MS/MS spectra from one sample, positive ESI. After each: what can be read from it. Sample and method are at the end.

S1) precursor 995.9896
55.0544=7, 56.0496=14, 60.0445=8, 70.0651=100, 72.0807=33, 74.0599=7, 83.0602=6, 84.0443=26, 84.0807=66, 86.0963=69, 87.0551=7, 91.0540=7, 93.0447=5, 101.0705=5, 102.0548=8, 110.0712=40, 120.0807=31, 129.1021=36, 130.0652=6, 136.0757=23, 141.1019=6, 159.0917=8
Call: Small ions: 159.0917 C10H11N2+, 141.1019 C7H13N2O+, 136.0757 C8H10NO+, 130.0652 C9H8N+, 129.1021 C6H13N2O+, 120.0807 C8H10N+, 110.0712 C5H8N3+, 102.0548 C4H8NO2+, 101.0705 C4H9N2O+, 91.0540 C7H7+, 87.0551 C3H7N2O+, 86.0963 C5H12N+, 84.0807 C5H10N+, 84.0443 C4H6NO+, 83.0602 C4H7N2+, 74.0599 C3H8NO+, 72.0807 C4H10N+, 70.0651 C4H8N+, 60.0445 C2H6NO+, 56.0496 C3H6N+, 55.0544 C4H7+. Often a marker: 136.0757 (tyrosine immonium), 120.0807 (phenylalanine immonium), 110.0712 (histidine immonium); isomers are possible. RT = 299 s

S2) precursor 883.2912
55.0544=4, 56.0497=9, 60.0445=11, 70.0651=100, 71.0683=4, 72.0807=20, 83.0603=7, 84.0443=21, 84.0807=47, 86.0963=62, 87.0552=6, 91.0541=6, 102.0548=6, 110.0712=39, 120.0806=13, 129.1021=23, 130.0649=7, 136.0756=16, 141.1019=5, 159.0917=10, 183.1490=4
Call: Small ions: 159.0917 C10H11N2+, 136.0756 C8H10NO+, 130.0649 C9H8N+, 129.1021 C6H13N2O+, 120.0806 C8H10N+, 110.0712 C5H8N3+, 102.0548 C4H8NO2+, 91.0541 C7H7+, 87.0552 C3H7N2O+, 86.0963 C5H12N+, 84.0807 C5H10N+, 84.0443 C4H6NO+, 83.0603 C4H7N2+, 72.0807 C4H10N+, 70.0651 C4H8N+, 60.0445 C2H6NO+, 56.0497 C3H6N+. Often a marker: 136.0756 (tyrosine immonium), 110.0712 (histidine immonium), 86.0963 (leucine or isoleucine immonium); isomers are possible. RT = 300 s

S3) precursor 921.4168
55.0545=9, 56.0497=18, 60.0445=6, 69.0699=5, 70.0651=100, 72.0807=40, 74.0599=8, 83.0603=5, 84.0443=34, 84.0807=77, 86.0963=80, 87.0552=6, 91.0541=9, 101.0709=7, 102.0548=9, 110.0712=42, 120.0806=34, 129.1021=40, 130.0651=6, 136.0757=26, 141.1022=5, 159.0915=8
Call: Small ions: 159.0915 C10H11N2+, 141.1022 C7H13N2O+, 136.0757 C8H10NO+, 130.0651 C9H8N+, 129.1021 C6H13N2O+, 120.0806 C8H10N+, 110.0712 C5H8N3+, 102.0548 C4H8NO2+, 101.0709 C4H9N2O+, 91.0541 C7H7+, 87.0552 C3H7N2O+, 86.0963 C5H12N+, 84.0807 C5H10N+, 84.0443 C4H6NO+, 83.0603 C4H7N2+, 74.0599 C3H8NO+, 72.0807 C4H10N+, 70.0651 C4H8N+, 69.0699 C5H9+, 60.0445 C2H6NO+, 56.0497 C3H6N+, 55.0545 C4H7+. Often a marker: 136.0757 (tyrosine immonium), 120.0806 (phenylalanine immonium), 110.0712 (histidine immonium); isomers are possible. RT = 301 s

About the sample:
Source: Mus musculus
MS platform: Q Exactive
Dataset: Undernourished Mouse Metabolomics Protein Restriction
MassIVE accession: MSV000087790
